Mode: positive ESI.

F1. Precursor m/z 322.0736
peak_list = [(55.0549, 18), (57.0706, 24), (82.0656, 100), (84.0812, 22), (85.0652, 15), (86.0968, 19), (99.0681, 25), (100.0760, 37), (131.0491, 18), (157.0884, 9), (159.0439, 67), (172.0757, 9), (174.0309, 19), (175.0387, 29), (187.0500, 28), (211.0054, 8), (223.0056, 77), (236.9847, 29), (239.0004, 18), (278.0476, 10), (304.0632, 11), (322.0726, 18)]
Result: Reads as calcium adduct ion (CaC9H20N3O5S+). Confidence 0.54. Elutes at 1081 s.

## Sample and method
Source given for the study: environmental samples
This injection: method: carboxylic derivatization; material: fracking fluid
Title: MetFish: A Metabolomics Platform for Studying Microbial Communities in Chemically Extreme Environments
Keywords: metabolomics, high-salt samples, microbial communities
